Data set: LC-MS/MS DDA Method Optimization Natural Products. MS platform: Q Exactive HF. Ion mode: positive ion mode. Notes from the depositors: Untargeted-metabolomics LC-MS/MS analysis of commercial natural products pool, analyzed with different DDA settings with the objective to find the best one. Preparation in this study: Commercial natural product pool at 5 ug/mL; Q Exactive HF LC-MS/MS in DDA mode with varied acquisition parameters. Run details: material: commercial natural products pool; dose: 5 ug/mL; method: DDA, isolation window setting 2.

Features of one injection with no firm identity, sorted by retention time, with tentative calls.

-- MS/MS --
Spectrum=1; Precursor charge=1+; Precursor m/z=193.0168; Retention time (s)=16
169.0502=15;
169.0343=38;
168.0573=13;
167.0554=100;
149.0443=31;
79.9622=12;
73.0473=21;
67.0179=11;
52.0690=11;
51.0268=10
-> Likely siloxane background ion.

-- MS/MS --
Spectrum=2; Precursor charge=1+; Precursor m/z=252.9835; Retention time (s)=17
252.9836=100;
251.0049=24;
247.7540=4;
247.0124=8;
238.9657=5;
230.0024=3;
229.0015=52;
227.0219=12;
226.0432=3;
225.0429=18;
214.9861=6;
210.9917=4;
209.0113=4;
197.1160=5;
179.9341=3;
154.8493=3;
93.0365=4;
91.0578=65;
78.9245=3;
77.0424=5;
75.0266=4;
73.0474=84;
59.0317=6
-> Likely metal adduct ion.

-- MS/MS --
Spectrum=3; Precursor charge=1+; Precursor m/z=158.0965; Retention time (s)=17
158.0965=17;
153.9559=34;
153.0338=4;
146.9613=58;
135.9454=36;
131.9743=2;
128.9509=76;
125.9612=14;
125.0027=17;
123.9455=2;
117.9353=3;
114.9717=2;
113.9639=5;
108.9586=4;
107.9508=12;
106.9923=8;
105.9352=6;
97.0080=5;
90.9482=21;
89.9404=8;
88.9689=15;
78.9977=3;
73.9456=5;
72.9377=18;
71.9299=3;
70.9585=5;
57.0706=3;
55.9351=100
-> Best ion formula, uncertain: C11H12N+. Possibly formed in the source. Much of the strong signal is not assigned to this ion.

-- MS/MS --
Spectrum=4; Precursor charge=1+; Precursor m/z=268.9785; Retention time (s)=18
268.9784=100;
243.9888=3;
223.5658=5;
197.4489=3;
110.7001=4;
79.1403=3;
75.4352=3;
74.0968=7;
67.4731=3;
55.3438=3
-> Likely inorganic or metal-containing ion. A better scan would help confirm this.

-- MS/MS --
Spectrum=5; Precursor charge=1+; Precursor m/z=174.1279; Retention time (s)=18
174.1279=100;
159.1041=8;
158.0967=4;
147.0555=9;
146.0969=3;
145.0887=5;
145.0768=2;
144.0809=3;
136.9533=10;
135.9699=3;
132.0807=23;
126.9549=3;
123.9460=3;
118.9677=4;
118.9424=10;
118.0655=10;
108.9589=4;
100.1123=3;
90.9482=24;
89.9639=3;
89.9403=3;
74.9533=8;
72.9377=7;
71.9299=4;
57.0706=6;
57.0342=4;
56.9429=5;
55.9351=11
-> Ion C12H16N+, likely [M+H]+ of C12H15N; structure open.

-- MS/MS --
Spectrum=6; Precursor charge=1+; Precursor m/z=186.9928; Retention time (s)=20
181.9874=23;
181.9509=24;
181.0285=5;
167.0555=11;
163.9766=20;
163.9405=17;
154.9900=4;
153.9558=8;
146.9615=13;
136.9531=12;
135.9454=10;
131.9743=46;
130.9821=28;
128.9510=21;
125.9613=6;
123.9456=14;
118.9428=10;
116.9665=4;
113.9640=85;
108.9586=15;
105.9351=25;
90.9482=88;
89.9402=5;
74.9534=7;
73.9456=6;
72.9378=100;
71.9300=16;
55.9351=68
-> Likely inorganic or metal-containing ion.

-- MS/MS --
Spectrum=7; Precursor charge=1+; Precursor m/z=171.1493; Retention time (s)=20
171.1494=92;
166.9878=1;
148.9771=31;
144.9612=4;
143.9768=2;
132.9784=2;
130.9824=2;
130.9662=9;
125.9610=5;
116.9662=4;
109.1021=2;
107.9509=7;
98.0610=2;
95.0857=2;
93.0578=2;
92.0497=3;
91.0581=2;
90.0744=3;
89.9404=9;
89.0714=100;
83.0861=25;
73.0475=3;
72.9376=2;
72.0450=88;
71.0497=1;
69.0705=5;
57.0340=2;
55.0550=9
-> Tentatively 3-Cyclohexyl-1,1-dimethylurea, CN(C)C(=O)NC1CCCCC1 (C9H18N2O, [M+H]+).
Peaks:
55.0550 C4H7+ (C5H12N2O lost)
69.0705 C5H9+ (C4H10N2O lost)
72.0450 C3H6NO+ (C6H13N lost)
83.0861 C6H11+ (C3H8N2O lost)
89.0714 C3H9N2O+ (C6H10 lost)
171.1494 C9H19N2O+ precursor
Chance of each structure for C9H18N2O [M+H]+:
3-Cyclohexyl-1,1-dimethylurea, CN(C)C(=O)NC1CCCCC1: 60%
none of these: 40%

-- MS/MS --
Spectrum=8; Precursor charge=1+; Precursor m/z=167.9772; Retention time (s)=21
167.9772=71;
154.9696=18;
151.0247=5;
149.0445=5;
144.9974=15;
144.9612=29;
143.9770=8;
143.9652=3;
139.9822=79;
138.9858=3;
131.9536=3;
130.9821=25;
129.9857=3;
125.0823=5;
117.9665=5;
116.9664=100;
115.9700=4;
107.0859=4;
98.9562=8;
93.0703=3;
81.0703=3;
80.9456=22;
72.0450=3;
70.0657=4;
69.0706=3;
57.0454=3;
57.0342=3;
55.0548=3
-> Likely inorganic or metal-containing ion.

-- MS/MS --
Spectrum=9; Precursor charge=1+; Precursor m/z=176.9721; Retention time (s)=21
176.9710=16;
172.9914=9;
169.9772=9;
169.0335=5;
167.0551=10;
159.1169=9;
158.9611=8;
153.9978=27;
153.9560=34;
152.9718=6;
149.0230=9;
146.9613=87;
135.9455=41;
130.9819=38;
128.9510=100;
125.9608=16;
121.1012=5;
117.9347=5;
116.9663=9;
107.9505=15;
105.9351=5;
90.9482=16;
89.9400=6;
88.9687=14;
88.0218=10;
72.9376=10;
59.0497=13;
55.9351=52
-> Likely inorganic or metal-containing ion.

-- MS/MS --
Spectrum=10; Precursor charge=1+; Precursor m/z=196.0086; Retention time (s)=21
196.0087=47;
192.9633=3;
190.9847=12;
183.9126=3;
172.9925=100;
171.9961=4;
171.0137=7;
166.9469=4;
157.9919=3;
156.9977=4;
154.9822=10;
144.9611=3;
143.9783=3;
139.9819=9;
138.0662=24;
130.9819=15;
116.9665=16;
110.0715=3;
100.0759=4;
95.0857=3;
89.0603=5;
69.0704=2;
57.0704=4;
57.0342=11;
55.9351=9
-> Likely inorganic or metal-containing ion.

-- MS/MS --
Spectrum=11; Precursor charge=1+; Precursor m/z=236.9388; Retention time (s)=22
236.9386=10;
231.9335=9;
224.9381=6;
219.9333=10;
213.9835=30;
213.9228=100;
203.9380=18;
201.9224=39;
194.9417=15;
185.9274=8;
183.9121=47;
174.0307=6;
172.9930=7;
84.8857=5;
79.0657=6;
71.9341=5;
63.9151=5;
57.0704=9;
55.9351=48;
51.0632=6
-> Likely inorganic or metal-containing ion.

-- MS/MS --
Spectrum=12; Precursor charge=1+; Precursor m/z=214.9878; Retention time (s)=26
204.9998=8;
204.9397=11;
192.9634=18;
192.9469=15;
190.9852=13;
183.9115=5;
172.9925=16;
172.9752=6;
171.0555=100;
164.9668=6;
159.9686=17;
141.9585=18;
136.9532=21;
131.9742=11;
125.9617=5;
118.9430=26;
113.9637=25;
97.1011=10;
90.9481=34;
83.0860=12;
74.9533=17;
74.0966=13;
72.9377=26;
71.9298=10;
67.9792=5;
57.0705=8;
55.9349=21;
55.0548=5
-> Likely inorganic or metal-containing ion.

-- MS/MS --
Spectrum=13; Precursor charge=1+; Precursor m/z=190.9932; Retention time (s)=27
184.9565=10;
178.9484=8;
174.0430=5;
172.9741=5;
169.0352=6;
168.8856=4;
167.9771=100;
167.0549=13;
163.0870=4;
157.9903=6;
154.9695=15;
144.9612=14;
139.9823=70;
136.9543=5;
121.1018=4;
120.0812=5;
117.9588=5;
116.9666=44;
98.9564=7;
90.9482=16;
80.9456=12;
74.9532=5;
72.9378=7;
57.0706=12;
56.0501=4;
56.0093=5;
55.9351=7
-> Likely inorganic or metal-containing ion.

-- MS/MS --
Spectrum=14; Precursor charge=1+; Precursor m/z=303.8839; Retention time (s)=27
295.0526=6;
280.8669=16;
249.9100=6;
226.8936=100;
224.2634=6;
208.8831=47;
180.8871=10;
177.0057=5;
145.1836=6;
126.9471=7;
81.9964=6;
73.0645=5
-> Likely inorganic or metal-containing ion.

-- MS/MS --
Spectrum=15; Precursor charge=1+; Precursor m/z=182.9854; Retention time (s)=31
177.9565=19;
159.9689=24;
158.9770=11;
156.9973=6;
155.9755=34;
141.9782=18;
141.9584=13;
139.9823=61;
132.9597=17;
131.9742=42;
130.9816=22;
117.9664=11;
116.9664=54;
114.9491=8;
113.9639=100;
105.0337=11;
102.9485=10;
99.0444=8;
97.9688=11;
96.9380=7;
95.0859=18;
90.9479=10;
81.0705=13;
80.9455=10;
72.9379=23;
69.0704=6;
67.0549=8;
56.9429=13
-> Likely inorganic or metal-containing ion.

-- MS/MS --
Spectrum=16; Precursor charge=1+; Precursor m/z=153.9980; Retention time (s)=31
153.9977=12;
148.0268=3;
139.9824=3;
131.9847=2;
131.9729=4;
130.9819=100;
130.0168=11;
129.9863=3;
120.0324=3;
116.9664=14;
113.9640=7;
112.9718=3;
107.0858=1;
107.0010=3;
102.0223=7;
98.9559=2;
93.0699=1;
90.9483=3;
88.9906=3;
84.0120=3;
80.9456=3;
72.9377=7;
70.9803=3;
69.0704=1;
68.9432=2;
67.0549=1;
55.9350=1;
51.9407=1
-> Likely inorganic or metal-containing ion. A better scan would help confirm this.

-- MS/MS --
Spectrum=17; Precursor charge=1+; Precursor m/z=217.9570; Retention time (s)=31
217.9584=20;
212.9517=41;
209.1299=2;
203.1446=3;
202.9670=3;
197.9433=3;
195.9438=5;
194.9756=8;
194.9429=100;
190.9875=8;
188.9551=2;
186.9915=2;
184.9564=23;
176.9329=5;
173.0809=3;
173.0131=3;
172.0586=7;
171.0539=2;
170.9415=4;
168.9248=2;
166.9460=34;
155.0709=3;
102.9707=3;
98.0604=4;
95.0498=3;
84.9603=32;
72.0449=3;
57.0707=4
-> Likely inorganic or metal-containing ion.

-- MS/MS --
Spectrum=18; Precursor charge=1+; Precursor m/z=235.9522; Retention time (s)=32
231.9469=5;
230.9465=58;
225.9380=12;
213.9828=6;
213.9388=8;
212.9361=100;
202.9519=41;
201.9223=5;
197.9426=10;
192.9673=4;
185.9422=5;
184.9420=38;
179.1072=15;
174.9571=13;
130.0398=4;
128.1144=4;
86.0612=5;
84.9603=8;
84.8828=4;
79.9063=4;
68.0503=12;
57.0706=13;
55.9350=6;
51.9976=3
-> Likely inorganic or metal-containing ion.

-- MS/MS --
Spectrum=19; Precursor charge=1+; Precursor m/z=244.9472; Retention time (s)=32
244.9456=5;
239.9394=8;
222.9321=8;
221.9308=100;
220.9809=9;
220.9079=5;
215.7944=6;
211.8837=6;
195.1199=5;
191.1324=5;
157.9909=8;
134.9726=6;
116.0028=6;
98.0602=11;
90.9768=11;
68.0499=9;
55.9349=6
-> Likely inorganic or metal-containing ion.
